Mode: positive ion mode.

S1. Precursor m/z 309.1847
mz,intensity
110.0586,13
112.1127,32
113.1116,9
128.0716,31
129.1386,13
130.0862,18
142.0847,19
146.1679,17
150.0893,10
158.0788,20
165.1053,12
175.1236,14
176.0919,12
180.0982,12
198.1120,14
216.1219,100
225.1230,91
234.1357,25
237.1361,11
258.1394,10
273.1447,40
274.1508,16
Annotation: Small ions: 129.1386 C7H17N2+, 112.1127 C7H14N+. Formula: undetermined. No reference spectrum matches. Elutes at 1.1 min.

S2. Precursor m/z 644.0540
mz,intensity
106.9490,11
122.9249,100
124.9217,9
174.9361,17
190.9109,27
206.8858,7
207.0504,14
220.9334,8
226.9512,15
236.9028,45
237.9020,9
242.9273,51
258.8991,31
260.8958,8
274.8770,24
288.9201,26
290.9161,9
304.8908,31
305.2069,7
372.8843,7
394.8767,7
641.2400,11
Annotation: Reads as inorganic or metal-containing ion. Elutes at 1.1 min.

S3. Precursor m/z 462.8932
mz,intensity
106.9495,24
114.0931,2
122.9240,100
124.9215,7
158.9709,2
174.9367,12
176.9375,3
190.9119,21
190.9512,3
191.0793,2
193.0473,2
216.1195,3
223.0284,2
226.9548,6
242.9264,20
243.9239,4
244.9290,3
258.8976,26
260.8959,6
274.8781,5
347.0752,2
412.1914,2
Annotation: Reads as inorganic or metal-containing ion. Elutes at 1.2 min.

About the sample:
Source given for the study: Colostethus panamansis
Mass spectrometer: maXis
Sample: extract: ethyl acetate; medium: R2A broth; setting: ventral skin
Data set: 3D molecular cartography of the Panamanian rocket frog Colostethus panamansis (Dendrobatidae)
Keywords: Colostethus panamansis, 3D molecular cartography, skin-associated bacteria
